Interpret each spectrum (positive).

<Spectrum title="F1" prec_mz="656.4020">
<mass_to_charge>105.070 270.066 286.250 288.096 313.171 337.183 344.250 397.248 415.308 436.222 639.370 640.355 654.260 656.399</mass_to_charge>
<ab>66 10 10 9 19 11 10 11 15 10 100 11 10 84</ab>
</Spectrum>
Precursor loses NH3 to 639.370. No formula scored well. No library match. Elutes at 1160 s.

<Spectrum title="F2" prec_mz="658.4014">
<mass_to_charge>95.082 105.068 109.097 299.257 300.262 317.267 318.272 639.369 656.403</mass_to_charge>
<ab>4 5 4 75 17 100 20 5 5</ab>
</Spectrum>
Ion formula probably C30H60NO14+. Elutes at 1178 s.
Annotated peaks: 105.068: C8H9+; 299.257: C18H35O3+; 317.267: C18H37O4+

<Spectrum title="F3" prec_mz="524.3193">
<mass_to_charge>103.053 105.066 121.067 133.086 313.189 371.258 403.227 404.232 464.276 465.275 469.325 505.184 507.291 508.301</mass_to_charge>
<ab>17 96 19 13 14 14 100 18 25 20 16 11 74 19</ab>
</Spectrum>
Precursor loses NH3 to 507.291. No formula scored well. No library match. Elutes at 1184 s.

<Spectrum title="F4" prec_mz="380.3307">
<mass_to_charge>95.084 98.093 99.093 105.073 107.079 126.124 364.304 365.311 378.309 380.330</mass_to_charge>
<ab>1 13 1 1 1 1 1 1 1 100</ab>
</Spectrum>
Fragments with one fitting formula: 107.079 C3H11N2O2+, 99.093 C5H11N2+. No formula scored well. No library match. Elutes at 1102 s.

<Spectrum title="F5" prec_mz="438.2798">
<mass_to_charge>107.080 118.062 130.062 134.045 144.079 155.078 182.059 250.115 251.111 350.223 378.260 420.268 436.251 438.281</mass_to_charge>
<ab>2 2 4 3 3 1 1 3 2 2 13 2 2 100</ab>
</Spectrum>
Precursor loses H2O to 420.268, C2H4O2 to 378.260. No formula scored well. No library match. Elutes at 1087 s.

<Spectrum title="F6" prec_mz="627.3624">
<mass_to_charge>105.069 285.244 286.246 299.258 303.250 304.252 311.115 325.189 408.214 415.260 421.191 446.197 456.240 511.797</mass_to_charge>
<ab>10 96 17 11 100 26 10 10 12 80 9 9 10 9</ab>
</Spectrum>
Ion formula probably C29H55O14+. This ion alone may not settle the call. Confidence 0.89. Elutes at 1134 s.
Annotated peaks: 105.069: C8H9+; 285.244: C17H33O3+; 299.258: C18H35O3+; 303.250: C17H35O4+; 421.191: C15H33O13+

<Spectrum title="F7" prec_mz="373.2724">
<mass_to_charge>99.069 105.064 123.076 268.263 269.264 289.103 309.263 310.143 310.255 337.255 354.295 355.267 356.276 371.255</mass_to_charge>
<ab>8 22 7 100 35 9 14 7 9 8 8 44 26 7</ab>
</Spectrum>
Ion formula probably C24H37O3+. This scan alone may not settle the call. Some main peaks are unassigned, so the spectrum may be mixed. Elutes at 1121 s.

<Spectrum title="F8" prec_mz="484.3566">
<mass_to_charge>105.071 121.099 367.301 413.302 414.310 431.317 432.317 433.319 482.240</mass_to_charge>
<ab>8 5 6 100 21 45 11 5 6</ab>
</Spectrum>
Formula candidates: C27H51NO4P+ (78% of fragment height). If right, neutral C27H50NO4P, [M+H]+. Under C27H51NO4P+: assigned ions: 432.317 C23H47NO4P+, 414.310 C23H45NO3P+, 367.301 C26H39O+, 121.099 C9H13+, 105.071 C8H9+. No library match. Elutes at 1074 s.

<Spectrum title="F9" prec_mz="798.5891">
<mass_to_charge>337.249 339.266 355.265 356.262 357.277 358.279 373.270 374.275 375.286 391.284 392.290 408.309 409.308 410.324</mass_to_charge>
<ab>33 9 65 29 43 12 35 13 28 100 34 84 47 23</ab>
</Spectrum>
Ion formula probably C48H80NO8+. This ion alone may not settle the call. Confidence 0.84. Elutes at 1098 s.
Annotated peaks: 337.249: C24H33O+; 339.266: C24H35O+; 355.265: C24H35O2+; 357.277: C24H37O2+; 373.270: C24H37O3+; 375.286: C24H39O3+; 391.284: C24H39O4+; 408.309: C24H42NO4+; 409.308: C28H41O2+; 410.324: C24H44NO4+

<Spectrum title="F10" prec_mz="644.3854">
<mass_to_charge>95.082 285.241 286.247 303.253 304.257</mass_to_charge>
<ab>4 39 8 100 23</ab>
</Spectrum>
Ion formula probably C29H58NO14+. Elutes at 1133 s.
Annotated peaks: 285.241: C17H33O3+; 303.253: C17H35O4+

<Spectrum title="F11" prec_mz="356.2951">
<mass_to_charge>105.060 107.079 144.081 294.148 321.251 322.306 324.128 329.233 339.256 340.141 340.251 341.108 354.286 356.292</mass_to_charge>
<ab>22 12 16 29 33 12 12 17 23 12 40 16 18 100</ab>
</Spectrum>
Ion formula probably C24H38NO+. This scan alone may not settle the call. Some main peaks are unassigned, so the spectrum may be mixed. Elutes at 1060 s.

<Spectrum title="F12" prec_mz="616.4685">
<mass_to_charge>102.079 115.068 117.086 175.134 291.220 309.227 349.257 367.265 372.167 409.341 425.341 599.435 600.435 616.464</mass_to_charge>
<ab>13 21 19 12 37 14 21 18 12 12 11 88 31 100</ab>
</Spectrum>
Precursor loses NH3 to 599.435. Formula candidates: C34H67NO6P+ (71% of fragment height). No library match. Elutes at 1143 s.

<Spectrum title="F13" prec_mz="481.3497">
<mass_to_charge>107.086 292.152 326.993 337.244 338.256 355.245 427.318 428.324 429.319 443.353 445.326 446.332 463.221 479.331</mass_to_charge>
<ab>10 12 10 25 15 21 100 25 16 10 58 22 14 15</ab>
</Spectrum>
Precursor loses 2 H2O to 445.326, 3 H2O to 427.318. Fragments with one fitting formula: 107.086 C8H11+. No formula scored well. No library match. Elutes at 1144 s.

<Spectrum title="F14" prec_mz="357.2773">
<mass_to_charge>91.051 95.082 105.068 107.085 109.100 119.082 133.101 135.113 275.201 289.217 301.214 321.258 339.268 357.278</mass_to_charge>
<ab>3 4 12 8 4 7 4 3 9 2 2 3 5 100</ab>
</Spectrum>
Ion formula probably C24H37O2+. Confidence 0.59. Elutes at 1192 s.
Annotated peaks: 105.068: C8H9+; 107.085: C8H11+; 109.100: C8H13+; 133.101: C10H13+; 275.201: C18H27O2+ loss of C6H10; 289.217: C19H29O2+ loss of C5H8; 301.214: C20H29O2+ loss of C4H8; 321.258: C24H33+ loss of 2 H2O; 339.268: C24H35O+ loss of H2O; 357.278: precursor

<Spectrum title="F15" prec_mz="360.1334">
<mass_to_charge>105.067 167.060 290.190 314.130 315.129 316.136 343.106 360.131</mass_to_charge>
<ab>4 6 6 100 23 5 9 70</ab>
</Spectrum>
Formula candidates: C18H19FN3O4+ (71% of fragment height). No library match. Elutes at 1175 s.

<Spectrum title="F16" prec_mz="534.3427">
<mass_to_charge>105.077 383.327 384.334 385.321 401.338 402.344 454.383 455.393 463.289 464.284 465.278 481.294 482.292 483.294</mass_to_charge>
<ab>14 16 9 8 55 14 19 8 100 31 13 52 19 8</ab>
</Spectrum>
Ion formula probably C27H52NO7S+. Class: Steroids and steroid derivatives. This scan alone may not settle the call. Confidence 0.89. Elutes at 1187 s.
Annotated peaks: 401.338: C24H49O2S+; 454.383: C27H52NO4+ loss of SO3; 463.289: C27H43O4S+ loss of H9NO3; 464.284: C26H42NO4S+ loss of CH10O3; 481.294: C27H45O5S+ loss of 2 H2O + NH3; 482.292: C26H44NO5S+ loss of CH8O2

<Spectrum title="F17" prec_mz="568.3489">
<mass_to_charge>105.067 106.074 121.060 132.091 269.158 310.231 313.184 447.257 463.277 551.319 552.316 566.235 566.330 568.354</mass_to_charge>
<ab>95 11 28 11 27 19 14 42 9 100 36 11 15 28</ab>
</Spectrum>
Precursor loses NH3 to 551.319. No formula scored well. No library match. Elutes at 1183 s.

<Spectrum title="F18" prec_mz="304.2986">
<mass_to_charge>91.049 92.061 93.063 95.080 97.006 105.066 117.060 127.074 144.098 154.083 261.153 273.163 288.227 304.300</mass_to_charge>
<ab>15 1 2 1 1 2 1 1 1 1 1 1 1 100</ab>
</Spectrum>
Composition C21H38N+; not identified further. This scan alone may not settle the call. Elutes at 1115 s.

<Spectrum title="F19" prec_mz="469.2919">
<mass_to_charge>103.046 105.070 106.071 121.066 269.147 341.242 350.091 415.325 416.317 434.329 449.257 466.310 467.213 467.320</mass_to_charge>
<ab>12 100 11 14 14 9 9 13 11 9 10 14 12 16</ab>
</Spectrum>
Ion formula probably C27H42NaO5+. This ion alone may not settle the call. Confidence 0.78. Elutes at 1173 s.
Annotated peaks: 105.070: C8H9+; 269.147: C16H22NaO2+

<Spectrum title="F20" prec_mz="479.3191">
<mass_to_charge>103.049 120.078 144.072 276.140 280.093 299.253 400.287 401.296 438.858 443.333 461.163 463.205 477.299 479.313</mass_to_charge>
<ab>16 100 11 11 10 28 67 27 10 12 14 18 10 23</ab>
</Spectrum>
Precursor loses C6H12O6 to 299.253. No formula scored well. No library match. Elutes at 1171 s.

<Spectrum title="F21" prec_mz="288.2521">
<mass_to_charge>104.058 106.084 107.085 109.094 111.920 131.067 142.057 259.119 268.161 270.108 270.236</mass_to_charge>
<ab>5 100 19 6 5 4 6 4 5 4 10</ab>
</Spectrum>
C16H34NO3+; most likely C16H33NO3 as [M+H]+. No structure assigned. Confidence 0.88. Elutes at 1183 s.
Annotated peaks: 106.084: C4H12NO2+
Possible structures for C16H33NO3 [M+H]+ (probability): Lauryl diethanolamide, CCCCCCCCCCCC(=O)N(CCO)CCO (32%); none of these (68%)

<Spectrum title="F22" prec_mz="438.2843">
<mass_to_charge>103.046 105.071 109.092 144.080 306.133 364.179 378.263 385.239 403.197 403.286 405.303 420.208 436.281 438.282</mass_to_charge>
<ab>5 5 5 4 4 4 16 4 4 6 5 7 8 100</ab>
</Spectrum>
Precursor loses C2H4O2 to 378.263. No formula scored well. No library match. Elutes at 1054 s.

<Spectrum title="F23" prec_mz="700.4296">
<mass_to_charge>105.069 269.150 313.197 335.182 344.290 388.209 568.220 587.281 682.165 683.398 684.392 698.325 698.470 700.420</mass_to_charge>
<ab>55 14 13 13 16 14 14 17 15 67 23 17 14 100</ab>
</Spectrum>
Precursor loses NH3 to 683.398. Formula candidates: C36H62NO12+ (72% of fragment height). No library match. Elutes at 1160 s.

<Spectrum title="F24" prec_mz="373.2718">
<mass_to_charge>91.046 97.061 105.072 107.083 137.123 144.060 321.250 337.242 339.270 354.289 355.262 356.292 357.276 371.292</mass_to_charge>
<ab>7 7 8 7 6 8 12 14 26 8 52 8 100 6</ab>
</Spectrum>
Composition C24H37O3+; not identified further. This scan alone may not settle the call. Elutes at 1097 s.

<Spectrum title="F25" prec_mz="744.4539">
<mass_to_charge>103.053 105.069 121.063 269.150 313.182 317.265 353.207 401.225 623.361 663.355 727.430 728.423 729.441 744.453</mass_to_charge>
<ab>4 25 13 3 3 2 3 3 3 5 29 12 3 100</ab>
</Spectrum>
Formula candidates: C38H66NO13+ (94% of fragment height). If right, neutral C38H62O13, [M+NH4]+. Under C38H66NO13+: peaks explained: 728.423 C37H62NO13+, 727.430 C38H63O13+, 623.361 C30H55O13+, 401.225 C31H29+, 353.207 C23H29O3+, 317.265 C18H37O4+, 269.150 C18H21O2+, 121.063 C8H9O+, 105.069 C8H9+, 103.053 C8H7+. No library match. Elutes at 1177 s.

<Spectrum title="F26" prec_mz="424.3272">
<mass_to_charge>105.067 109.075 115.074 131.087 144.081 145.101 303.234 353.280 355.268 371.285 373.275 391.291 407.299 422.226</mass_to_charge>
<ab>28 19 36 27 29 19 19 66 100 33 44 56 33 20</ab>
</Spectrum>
Precursor loses NH3 to 407.299. Fragments with one fitting formula: 145.101 C11H13+. No formula scored well. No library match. Elutes at 1151 s.

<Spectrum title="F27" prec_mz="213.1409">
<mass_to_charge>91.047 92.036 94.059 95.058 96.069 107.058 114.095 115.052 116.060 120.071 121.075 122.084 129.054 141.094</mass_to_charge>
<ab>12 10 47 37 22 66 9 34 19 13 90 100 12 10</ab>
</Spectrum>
Ion formula probably C14H17N2+. This scan alone may not settle the call. Confidence 0.81. Elutes at 1065 s.
Annotated peaks: 95.058: C5H7N2+; 107.058: C6H7N2+; 115.052: C9H7+ loss of C5H10N2; 121.075: C7H9N2+ loss of C7H8

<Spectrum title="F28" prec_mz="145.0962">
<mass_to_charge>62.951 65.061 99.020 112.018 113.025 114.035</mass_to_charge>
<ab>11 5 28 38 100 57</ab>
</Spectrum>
Ion formula probably C6H13N2O2+. Some main peaks are unassigned, so the spectrum may be mixed. Elutes at 1096 s.

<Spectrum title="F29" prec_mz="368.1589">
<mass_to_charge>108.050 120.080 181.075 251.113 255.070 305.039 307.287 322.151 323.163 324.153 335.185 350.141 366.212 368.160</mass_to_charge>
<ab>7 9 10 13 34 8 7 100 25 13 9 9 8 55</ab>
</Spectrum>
Ion formula probably C20H22N3O4+. Confidence 0.69. Elutes at 1118 s.
Annotated peaks: 120.080: C8H10N+; 181.075: C12H9N2+; 322.151: C19H20N3O2+ loss of CH2O2; 368.160: precursor
Possible structures for C20H21N3O4 [M+H]+ (probability): Neocitrullamon, NC(CCCN1C(=O)NC(c2ccccc2)(c2ccccc2)C1=O)C(=O)O (49%); none of these (51%)

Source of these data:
Organism or sample type: Bacillus
Acquired on: micrOTOF-Q II
Material: bacterial culture extract
Medium: A1 liquid medium
Setting: marine, Antarctica
Extract: ethyl acetate
Insecticidal activity class: C
Method: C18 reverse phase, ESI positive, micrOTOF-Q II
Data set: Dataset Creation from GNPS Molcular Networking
Tags: Marine, Bacteria
